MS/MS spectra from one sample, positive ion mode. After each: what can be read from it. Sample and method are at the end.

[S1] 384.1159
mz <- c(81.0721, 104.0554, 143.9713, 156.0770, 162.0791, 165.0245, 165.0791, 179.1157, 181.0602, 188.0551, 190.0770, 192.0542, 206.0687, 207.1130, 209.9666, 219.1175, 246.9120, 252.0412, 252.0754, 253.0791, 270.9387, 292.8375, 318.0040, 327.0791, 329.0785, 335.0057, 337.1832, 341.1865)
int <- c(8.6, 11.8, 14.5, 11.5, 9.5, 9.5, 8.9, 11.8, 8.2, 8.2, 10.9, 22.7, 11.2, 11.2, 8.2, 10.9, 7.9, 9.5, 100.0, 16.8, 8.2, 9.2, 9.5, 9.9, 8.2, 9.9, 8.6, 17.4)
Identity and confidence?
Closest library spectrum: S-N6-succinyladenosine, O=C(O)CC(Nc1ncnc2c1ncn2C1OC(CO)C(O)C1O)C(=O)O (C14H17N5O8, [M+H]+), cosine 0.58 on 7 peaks; too weak to name it. tR 1.2 min.

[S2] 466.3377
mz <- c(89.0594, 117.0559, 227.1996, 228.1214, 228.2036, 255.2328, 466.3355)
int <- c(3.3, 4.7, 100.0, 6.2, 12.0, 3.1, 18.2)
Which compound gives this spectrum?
Tentatively CCCCCCCCCCCC(=O)OCCOCCOCCOCCOCCC(=O)O or a related isomer (C23H44O8, [M+NH4]+). tR 6.8 min.
Peak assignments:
227.1996 C14H27O2+
228.1214 C11H18NO4+
466.3355 precursor
Chance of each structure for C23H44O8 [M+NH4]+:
CCCCCCCCCCCC(=O)OCCOCCOCCOCCOCCC(=O)O, p=0.59
CCCCCCCCCCCC(=O)OCCOCCOCCOCCOCC(=O)OC, p=0.14
not listed, p=0.27

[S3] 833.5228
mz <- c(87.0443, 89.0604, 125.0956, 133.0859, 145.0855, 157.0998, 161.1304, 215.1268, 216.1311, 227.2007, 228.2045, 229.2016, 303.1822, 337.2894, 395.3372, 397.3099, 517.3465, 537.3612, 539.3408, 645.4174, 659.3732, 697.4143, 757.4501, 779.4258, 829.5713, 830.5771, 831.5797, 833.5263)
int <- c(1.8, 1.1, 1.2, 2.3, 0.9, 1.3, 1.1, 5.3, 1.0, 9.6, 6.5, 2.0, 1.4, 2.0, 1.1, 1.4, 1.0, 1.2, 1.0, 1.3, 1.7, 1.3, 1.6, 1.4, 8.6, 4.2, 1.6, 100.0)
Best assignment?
By mass alone: 89.0604 C4H9O2+, 87.0443 C4H7O2+. tR 6.9 min.

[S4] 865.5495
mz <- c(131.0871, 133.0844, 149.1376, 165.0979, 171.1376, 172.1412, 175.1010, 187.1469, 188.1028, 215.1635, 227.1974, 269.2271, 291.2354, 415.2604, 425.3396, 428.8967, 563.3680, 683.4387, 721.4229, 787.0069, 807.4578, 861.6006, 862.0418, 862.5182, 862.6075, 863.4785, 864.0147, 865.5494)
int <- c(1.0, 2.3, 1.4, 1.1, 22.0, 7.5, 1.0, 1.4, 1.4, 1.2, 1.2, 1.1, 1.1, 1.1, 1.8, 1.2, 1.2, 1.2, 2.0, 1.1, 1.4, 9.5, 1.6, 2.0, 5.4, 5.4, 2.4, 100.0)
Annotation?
Ion formula C42H82NaO16+; adduct and structure open. This ion alone may not settle the call. tR 7.0 min.

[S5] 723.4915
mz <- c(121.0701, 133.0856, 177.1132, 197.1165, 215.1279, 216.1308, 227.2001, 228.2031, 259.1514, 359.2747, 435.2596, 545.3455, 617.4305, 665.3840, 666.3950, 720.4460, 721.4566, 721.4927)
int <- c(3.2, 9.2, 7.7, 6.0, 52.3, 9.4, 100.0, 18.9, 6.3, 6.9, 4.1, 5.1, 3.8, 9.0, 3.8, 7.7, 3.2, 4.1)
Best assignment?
Best ion formula, uncertain: C39H73NaO8P+. This ion alone may not settle the call. tR 7.0 min.
Peak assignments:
197.1165 C11H17O3+
215.1279 C11H19O4+
227.2001 C14H27O2+
259.1514 C11H24NaO5+
359.2747 C27H35+

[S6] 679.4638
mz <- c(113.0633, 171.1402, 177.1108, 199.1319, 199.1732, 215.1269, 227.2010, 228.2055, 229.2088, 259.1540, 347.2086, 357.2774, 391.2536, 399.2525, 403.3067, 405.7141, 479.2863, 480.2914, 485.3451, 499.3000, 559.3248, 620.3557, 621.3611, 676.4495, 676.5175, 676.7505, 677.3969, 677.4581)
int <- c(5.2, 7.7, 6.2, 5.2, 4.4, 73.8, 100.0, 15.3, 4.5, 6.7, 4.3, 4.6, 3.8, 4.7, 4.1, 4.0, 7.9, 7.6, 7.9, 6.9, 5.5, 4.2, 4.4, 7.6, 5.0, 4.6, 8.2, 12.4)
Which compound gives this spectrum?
Best ion formula, uncertain: C35H67O12+. This ion alone may not settle the call. tR 7.0 min.
Peak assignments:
177.1108 C8H17O4+
199.1319 C11H19O3+
215.1269 C11H19O4+
227.2010 C14H27O2+
259.1540 C13H23O5+
357.2774 C24H37O2+
403.3067 C22H43O6+
479.2863 C23H43O10+
485.3451 C27H49O7+

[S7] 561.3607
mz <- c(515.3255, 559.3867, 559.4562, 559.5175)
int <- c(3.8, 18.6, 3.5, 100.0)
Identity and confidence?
Best ion formula, uncertain: C25H49N6O8+. Some main peaks are unassigned, so the spectrum may be mixed. tR 10.5 min.

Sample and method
Sample origin: Homo sapiens
Acquired on: maXis
Study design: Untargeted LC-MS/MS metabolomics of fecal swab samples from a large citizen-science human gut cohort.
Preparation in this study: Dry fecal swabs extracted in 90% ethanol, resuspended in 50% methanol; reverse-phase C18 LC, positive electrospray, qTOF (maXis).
Material: feces
Extract: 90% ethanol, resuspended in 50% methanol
Title: AmericanGut3K dataset
MassIVE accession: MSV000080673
